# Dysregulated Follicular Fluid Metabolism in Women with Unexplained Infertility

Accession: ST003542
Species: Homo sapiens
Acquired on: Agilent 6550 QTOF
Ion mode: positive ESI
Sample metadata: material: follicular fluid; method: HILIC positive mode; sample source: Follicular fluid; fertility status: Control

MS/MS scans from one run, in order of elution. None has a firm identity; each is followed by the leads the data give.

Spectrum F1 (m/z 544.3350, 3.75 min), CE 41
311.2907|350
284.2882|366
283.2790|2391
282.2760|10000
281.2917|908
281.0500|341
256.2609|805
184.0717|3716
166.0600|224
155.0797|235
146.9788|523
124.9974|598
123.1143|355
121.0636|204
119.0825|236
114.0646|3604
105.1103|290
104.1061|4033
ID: Tentatively the lipid LPC 20:4 (C28H50NO7P, [M+H]+). (p = 0.61).
Assigned peaks: 282.2760: C18H36NO+; 256.2609: C16H34NO+; 184.0717: C5H15NO4P+; 104.1061: C5H14NO+

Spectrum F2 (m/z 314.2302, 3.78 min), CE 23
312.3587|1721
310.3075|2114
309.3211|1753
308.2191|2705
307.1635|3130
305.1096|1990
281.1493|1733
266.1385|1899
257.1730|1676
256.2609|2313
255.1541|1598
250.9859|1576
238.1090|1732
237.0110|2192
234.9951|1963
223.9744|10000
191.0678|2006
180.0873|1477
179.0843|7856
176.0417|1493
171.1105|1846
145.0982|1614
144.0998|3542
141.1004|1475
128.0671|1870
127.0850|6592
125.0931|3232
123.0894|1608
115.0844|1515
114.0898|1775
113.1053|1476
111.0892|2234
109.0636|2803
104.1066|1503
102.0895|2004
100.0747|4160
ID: Tentative composition C17H32NO4+. This scan alone may not settle the call. Some main peaks are unassigned, so the spectrum may be mixed.

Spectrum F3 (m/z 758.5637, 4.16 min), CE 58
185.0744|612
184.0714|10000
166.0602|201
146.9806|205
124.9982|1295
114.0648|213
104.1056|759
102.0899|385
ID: C42H81NO8P+; most likely C42H80NO8P as [M+H]+. No structure assigned. Likely class: Glycerophospholipids. (p = 0.97).
Assigned peaks: 184.0714: C5H15NO4P+; 124.9982: C2H6O4P+; 104.1056: C5H14NO+

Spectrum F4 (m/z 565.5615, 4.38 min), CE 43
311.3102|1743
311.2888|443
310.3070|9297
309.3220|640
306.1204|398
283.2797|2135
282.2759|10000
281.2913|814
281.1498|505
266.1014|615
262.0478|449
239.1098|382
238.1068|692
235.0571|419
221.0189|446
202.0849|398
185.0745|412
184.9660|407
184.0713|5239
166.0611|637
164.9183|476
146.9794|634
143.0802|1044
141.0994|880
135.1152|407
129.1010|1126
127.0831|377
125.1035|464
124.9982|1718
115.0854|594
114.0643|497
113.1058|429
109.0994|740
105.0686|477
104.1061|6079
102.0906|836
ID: By mass alone: 143.0802 C6H11N2O2+, 115.0854 C5H11N2O+, 109.0994 C8H13+, 104.1061 C5H14NO+, 102.0906 C5H12NO+. Ranked ion formulas (unconfirmed): C36H73N2O2+ 0.26.

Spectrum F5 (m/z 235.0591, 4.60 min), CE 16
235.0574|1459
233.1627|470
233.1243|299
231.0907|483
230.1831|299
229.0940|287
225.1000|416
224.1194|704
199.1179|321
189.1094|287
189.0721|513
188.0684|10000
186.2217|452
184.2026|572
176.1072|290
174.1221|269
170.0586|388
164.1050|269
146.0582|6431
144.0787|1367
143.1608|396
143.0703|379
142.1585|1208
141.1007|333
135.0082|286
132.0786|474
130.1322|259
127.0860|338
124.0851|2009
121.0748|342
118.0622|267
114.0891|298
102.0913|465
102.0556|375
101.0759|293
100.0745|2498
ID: By mass alone: 144.0787 C10H10N+, 124.0851 C6H10N3+.

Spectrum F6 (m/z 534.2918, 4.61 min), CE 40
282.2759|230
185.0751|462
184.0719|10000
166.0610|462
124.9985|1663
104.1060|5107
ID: Tentatively the lipid LPC 16:0 (C24H50NO7P, [M+K]+). (p = 0.54).
Assigned peaks: 104.1060: C5H14NO+

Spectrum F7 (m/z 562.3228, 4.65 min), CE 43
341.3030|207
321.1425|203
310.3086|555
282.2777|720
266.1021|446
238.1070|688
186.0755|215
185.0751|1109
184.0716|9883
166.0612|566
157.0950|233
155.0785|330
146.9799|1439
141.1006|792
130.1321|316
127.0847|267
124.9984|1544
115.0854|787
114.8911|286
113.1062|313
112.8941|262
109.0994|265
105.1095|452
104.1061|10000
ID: Tentatively the lipid LPC 18:0 (C26H54NO7P, [M+K]+). This ion alone may not settle the call. (p = 0.63).
Assigned peaks: 310.3086: C20H40NO+; 282.2777: C18H36NO+; 104.1061: C5H14NO+

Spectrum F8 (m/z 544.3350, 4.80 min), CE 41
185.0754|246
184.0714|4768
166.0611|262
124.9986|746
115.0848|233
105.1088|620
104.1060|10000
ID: Likely the lipid LPC 20:4 (C28H50NO7P, [M+H]+). (p = 0.89).
Assigned peaks: 184.0714: C5H15NO4P+; 124.9986: C2H6O4P+; 104.1060: C5H14NO+

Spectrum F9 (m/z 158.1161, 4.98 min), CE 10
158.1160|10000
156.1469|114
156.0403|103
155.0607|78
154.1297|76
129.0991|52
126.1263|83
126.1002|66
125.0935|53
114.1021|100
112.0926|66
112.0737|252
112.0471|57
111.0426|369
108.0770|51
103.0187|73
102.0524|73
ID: Tentative composition C8H16NO2+.

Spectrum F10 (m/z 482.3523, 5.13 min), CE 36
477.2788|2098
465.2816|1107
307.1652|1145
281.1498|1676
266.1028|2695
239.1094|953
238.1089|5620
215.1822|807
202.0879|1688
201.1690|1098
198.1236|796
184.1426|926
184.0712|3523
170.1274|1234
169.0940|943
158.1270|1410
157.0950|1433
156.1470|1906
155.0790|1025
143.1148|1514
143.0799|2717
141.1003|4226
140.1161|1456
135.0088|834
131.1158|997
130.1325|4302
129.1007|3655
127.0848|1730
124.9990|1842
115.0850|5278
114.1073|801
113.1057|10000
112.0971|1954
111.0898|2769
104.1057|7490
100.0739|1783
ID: By mass alone: 158.1270 C7H16N3O+, 143.0799 C6H11N2O2+, 140.1161 C7H14N3+, 130.1325 C6H16N3+, 115.0850 C5H11N2O+, 113.1057 C6H13N2+, 104.1057 C5H14NO+.

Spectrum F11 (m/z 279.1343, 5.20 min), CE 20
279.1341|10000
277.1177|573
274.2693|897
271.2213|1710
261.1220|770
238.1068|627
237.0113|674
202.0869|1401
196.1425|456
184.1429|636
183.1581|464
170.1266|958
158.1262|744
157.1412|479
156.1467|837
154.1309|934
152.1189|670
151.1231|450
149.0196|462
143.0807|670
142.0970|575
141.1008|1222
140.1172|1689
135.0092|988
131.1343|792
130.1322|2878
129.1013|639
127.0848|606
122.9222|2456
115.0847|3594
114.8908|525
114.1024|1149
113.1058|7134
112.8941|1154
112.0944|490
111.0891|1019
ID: By mass alone: 115.0847 C5H11N2O+, 113.1058 C6H13N2+.

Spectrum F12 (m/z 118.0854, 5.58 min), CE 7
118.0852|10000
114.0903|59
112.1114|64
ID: Tentative composition C5H12NO2+.

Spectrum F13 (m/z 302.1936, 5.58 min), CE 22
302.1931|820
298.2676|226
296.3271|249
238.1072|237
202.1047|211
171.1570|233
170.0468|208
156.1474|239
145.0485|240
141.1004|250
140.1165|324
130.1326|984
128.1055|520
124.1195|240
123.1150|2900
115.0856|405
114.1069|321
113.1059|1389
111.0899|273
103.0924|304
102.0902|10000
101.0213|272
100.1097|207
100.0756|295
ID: [M+H]+ of C15H27NO5; best candidate, uncertain: CC1(C)CC(OC(=O)CCC(=O)O)CC(C)(C)N1CCO. This scan alone may not settle the call. (p = 0.60).
Ranked candidates for C15H27NO5 [M+H]+: CC1(C)CC(OC(=O)CCC(=O)O)CC(C)(C)N1CCO 0.60; CC1(C)CC(O)CC(C)(C)N1CCOC(=O)CCC(=O)O 0.04; CCON1C(C)(C)CC(OC(=O)CCC(=O)O)CC1(C)C 0.03; CC(O)N1C(C)(C)CC(OC(=O)CCC(=O)O)CC1(C)C 0.03; not listed 0.30
Assigned peaks: 302.1931: precursor; 128.1055: C7H14NO+; 123.1150: C9H15+; 102.0902: C5H12NO+

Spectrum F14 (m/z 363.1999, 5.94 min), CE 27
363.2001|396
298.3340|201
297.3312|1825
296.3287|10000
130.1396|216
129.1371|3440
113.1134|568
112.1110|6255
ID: By mass alone: 129.1371 C7H17N2+, 112.1110 C7H14N+.

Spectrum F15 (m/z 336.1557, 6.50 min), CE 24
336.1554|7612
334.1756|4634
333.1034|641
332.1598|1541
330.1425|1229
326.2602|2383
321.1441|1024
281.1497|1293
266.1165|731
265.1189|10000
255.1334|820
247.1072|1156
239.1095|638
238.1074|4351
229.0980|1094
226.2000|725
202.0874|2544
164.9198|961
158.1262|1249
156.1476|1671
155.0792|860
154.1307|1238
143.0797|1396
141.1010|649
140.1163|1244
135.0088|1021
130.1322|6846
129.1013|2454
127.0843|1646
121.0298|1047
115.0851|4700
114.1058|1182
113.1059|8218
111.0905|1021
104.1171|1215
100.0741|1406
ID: By mass alone: 156.1476 C8H18N3+, 143.0797 C6H11N2O2+, 140.1163 C7H14N3+, 130.1322 C6H16N3+, 129.1013 C6H13N2O+, 115.0851 C5H11N2O+, 113.1059 C6H13N2+, 111.0905 C6H11N2+, 104.1171 C4H14N3+. Ranked ion formulas (unconfirmed): C13H26N3O5S+ 0.19.
